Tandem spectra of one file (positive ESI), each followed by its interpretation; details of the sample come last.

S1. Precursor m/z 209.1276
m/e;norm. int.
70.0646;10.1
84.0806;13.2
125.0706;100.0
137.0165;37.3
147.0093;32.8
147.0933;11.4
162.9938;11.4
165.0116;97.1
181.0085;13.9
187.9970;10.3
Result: Ion formula probably C11H17N2O2+. This spectrum alone may not be enough to confirm it. Much of the strong signal is not assigned to this ion.

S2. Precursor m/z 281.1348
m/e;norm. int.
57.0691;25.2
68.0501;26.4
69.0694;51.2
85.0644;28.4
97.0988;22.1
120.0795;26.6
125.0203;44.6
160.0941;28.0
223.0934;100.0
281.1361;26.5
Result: Small ions: 85.0644 C5H9O+, 69.0694 C5H9+. Formula: undetermined. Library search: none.

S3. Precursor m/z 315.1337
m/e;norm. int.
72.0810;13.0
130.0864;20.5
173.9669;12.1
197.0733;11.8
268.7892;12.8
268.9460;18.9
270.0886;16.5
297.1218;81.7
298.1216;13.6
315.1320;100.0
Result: C17H19N2O4+; most likely C17H18N2O4 as [M+H]+. No structure assigned.

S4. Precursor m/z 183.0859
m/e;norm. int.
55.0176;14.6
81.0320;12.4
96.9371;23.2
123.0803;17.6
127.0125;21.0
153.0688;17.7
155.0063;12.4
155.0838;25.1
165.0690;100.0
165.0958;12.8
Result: Formula: undetermined. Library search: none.

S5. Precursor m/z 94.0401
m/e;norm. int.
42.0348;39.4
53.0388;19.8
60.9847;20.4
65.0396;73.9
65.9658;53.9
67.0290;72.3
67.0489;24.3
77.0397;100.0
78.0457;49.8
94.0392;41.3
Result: Ion formula probably C4H4N3+. This spectrum alone may not be enough to confirm it. Much of the strong signal is not assigned to this ion.

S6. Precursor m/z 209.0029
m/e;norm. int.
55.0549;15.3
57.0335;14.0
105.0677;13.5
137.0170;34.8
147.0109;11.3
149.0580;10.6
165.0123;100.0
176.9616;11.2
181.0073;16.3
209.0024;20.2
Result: Precursor loses CO to 181.0073, CO2 to 165.0123. Formula: undetermined. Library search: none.

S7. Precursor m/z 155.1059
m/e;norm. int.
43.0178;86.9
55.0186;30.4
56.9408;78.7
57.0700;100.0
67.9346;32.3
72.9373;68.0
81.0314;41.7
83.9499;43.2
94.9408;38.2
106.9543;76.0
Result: Small ions: 57.0700 C4H9+, 43.0178 C2H3O+. Formula: undetermined. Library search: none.

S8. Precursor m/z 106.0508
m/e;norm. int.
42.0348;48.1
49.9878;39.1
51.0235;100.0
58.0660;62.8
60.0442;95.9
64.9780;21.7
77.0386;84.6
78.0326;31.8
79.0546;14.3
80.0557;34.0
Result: Precursor loses CH2O2 to 60.0442, C4H8 to 49.9878, CH2O2 + H2O to 42.0348. Small ions: 77.0386 C6H5+, 60.0442 C2H6NO+. Formula: undetermined. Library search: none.

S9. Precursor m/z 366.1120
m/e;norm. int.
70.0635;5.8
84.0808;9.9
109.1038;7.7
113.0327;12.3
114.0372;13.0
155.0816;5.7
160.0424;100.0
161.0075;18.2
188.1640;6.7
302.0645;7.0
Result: Ion formula probably C16H20N3O5S+. Estimated probability 0.69.
Fragment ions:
  84.0808 C5H10N+
  114.0372 C5H8NS+
  155.0816 C7H11N2O2+
  160.0424 C6H10NO2S+
  161.0075 C3H3N3O5+•
Chance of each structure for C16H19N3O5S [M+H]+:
  Amoxicillin, CC1(C)SC2C(NC(=O)C(N)c3ccc(O)cc3)C(=O)N2C1C(=O)O 0.25
  other 0.75

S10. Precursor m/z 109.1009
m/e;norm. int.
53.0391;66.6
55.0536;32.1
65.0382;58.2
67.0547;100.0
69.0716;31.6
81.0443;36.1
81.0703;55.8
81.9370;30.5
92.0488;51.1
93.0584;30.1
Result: Ion formula probably C8H13+. Estimated probability 0.81.
Fragment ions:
  53.0391 C4H5+ (C4H8 lost)
  55.0536 C4H7+ (C4H6 lost)
  65.0382 C5H5+ (C3H8 lost)
  67.0547 C5H7+ (C3H6 lost)
  81.0703 C6H9+ (C2H4 lost)

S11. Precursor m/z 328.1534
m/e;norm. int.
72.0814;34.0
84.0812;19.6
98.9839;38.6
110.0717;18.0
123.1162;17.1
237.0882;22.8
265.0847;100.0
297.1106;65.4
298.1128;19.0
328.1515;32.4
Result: Precursor loses CH5N to 297.1106. Small ions: 123.1162 C9H15+. Formula: undetermined. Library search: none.

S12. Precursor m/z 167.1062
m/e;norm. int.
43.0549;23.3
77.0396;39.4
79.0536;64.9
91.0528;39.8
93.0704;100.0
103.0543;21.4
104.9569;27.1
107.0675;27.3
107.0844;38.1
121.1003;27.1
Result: Precursor loses CH2O2 to 121.1003, C2H4O2 to 107.0844. Formula: undetermined. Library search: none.

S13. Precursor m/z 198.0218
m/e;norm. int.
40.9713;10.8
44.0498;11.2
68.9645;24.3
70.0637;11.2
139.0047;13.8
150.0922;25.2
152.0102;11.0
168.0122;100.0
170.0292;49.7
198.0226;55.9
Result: Precursor loses CH2O to 168.0122. Small ions: 44.0498 C2H6N+. Formula: undetermined. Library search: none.

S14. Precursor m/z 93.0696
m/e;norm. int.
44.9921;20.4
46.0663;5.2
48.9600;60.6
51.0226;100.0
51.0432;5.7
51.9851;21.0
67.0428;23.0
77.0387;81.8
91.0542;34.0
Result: Ion formula probably C7H9+. This spectrum alone may not be enough to confirm it. Estimated probability 0.61.
Fragment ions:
  51.0226 C4H3+ (C3H6 lost)
  77.0387 C6H5+ (CH4 lost)

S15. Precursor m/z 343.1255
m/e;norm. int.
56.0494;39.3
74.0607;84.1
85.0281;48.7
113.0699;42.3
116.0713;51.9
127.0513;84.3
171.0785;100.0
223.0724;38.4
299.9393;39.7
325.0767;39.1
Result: Small ions: 85.0281 C4H5O2+, 56.0494 C3H6N+. Formula: undetermined. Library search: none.

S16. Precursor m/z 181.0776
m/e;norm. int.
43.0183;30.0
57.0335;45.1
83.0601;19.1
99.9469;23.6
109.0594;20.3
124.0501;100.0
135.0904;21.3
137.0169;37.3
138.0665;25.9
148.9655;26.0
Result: Small ions: 83.0601 C4H7N2+. Formula: undetermined. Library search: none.

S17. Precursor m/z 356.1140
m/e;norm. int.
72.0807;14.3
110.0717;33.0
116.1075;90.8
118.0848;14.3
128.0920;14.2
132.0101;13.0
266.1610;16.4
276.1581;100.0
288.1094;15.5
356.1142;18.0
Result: Small ions: 72.0807 C4H10N+. Formula: undetermined. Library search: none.

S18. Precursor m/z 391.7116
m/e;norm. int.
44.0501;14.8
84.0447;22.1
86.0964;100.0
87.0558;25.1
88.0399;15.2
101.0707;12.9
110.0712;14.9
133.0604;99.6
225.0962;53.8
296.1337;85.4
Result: Small ions: 110.0712 C5H8N3+, 101.0707 C4H9N2O+, 86.0964 C5H12N+, 84.0447 C4H6NO+. Possible markers: 86.0964 (leucine or isoleucine immonium), 84.0447 (glutamate or glutamine fragment). Formula: undetermined. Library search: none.

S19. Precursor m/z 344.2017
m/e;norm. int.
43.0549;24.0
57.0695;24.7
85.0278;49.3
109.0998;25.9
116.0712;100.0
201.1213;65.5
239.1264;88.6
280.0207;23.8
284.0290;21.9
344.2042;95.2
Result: Small ions: 85.0278 C4H5O2+, 57.0695 C4H9+. Formula: undetermined. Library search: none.

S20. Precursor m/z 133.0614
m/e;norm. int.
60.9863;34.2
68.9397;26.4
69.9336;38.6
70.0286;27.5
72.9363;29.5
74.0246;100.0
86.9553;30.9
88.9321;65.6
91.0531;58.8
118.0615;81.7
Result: Small ions: 70.0286 C3H4NO+. Formula: undetermined. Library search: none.

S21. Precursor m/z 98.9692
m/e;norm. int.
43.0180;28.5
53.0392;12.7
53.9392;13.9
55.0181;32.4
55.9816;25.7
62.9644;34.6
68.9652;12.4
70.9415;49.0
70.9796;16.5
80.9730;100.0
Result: Reads as inorganic or metal-containing ion. Estimated probability 0.80.

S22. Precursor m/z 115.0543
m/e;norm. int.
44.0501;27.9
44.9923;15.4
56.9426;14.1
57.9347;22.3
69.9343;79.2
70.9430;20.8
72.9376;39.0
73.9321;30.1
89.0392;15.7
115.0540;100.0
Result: Formula: undetermined. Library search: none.

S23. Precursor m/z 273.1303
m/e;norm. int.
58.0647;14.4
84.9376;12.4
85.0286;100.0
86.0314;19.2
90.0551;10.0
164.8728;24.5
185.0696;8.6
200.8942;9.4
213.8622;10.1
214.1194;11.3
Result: Small ions: 90.0551 C3H8NO2+, 58.0647 C3H8N+. Formula: undetermined. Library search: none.

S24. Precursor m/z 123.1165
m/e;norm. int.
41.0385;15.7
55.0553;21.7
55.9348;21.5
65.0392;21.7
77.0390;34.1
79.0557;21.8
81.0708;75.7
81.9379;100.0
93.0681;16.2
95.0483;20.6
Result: Ion formula probably C9H15+. This spectrum alone may not be enough to confirm it. Much of the strong signal is not assigned to this ion.

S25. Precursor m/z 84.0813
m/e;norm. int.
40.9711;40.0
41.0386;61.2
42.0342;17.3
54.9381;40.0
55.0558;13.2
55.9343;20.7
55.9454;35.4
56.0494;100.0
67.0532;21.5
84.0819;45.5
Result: C5H10N+; most likely C5H9N as [M+H]+. No structure assigned. Estimated probability 0.86.
Fragment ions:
  41.0386 C3H5+ (C2H5N lost)
  42.0342 C2H4N+ (C3H6 lost)
  56.0494 C3H6N+ (C2H4 lost)
  67.0532 C5H7+ (NH3 lost)
Chance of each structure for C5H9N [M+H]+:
  Pentanenitrile, CCCCC#N 0.22
  1,2,3,6-Tetrahydropyridine, C1=CCNCC1 0.08
  Tetrahydropyridine, C1=CNCCC1 0.03
  other 0.67

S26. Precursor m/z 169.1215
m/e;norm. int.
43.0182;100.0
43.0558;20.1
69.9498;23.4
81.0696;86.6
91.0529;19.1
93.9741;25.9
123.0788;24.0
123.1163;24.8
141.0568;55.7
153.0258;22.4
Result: Precursor loses CH2O2 to 123.1163, C2H6O to 123.0788. Small ions: 123.1163 C9H15+, 81.0696 C6H9+, 43.0182 C2H3O+. Formula: undetermined. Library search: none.

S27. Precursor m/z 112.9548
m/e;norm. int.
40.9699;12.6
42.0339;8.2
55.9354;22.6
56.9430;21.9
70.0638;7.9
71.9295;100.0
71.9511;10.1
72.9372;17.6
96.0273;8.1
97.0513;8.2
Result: Reads as inorganic or metal-containing ion. Estimated probability 0.80.

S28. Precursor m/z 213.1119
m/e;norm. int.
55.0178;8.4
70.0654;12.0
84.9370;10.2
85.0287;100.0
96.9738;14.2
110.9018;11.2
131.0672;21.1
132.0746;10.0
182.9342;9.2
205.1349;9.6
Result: Small ions: 85.0287 C4H5O2+, 70.0654 C4H8N+, 55.0178 C3H3O+. Formula: undetermined. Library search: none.

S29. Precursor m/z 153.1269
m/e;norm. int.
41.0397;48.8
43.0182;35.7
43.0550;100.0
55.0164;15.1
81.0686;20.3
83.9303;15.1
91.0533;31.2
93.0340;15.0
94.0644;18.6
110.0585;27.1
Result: Ion formula probably C10H17O+.

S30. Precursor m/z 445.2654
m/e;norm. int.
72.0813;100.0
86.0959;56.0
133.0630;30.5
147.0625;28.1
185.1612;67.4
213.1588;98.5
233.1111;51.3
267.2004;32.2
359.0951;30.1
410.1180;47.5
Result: Ion formula probably C20H37N4O7+.

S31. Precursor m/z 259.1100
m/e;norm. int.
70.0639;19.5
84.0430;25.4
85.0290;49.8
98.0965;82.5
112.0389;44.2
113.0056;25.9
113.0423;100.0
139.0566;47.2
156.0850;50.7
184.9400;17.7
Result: Small ions: 112.0389 C5H6NO2+, 98.0965 C6H12N+. Formula: undetermined. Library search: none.

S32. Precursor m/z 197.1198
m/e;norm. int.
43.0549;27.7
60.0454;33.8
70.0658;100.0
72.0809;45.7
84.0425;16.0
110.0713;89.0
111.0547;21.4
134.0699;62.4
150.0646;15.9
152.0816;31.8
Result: Formula: undetermined. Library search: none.

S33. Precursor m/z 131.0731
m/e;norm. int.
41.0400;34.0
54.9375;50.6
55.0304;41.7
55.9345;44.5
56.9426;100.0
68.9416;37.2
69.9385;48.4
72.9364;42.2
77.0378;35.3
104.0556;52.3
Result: Formula: undetermined. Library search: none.

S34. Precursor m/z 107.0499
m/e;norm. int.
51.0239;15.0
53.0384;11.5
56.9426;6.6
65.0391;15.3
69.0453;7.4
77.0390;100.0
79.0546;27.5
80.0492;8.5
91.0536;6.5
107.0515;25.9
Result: Precursor loses CO to 79.0546, CH2O to 77.0390, C2H2O to 65.0391. Small ions: 79.0546 C6H7+, 53.0384 C4H5+. Formula: undetermined. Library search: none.

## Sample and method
Organism: Homo sapiens
MS platform: 6545 Q-TOF LC/MS
Data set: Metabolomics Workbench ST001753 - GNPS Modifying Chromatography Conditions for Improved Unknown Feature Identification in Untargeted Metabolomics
Tags: GNPS
MassIVE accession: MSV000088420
